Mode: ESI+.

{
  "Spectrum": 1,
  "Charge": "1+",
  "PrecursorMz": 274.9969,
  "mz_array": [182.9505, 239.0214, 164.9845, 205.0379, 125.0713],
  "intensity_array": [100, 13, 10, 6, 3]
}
Likely inorganic or metal-containing ion. Retention time: 77 s.

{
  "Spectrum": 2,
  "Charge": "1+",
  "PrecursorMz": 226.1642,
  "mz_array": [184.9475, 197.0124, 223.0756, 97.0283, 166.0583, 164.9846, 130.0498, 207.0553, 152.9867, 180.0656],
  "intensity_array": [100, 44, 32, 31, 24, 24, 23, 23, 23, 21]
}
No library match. Formula: undetermined. Retention time: 78 s.

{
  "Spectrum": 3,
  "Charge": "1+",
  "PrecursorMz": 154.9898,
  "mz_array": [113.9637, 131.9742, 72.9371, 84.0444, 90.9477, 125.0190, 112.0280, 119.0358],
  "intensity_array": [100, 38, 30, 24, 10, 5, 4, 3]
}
Likely inorganic or metal-containing ion. Retention time: 84 s.

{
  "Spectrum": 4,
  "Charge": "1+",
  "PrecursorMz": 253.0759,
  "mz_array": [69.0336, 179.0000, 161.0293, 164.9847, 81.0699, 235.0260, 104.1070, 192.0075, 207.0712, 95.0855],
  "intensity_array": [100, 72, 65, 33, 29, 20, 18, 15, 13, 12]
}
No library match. Formula: undetermined. Precursor loses CH2O2 to 207.0712. Low-mass fragments fit 95.0855 C7H11+, 81.0699 C6H9+, 69.0336 C4H5O+. Retention time: 77 s.

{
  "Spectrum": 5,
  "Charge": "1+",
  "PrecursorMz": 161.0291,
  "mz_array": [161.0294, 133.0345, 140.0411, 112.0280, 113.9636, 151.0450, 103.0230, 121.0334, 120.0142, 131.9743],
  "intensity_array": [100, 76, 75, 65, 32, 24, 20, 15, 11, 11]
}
Probably not a sample metabolite as such: magnesium adduct ion, MgC5H8NO2Na+. Retention time: 78 s.

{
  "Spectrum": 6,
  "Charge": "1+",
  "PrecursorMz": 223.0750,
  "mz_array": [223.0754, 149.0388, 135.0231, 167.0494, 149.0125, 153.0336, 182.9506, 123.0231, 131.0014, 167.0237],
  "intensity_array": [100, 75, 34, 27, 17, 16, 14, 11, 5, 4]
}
Best ion formula, uncertain: C10H16NaO2S+. Another ion of the same compound would help confirm this. Retention time: 80 s.
Fragment ions: 223.0754: C10H16NaO2S+ precursor | 167.0494: C7H12NaOS+ (C3H4O lost) | 153.0336: C6H10NaOS+ (C4H6O lost) | 149.0388: C7H10NaS+ (C3H6O2 lost) | 135.0231: C6H8NaS+ (C4H8O2 lost) | 123.0231: C5H8NaS+

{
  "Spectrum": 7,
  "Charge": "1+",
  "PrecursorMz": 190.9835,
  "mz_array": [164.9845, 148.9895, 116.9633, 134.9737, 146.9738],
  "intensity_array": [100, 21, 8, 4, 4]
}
Likely inorganic or metal-containing ion. Retention time: 74 s.

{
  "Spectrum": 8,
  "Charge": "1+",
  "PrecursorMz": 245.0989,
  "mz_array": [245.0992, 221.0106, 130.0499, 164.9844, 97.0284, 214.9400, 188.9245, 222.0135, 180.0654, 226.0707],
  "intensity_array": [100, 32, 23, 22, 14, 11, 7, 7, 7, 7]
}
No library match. Formula: undetermined. Retention time: 83 s.

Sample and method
Species: Panthera leo
Mass spectrometer: Q Exactive
Preparation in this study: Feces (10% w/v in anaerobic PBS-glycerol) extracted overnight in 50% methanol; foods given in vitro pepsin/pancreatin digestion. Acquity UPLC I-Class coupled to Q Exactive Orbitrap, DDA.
Material: feces
Extract: 50% methanol
Method: LC-MS/MS, Q Exactive, DDA
Study: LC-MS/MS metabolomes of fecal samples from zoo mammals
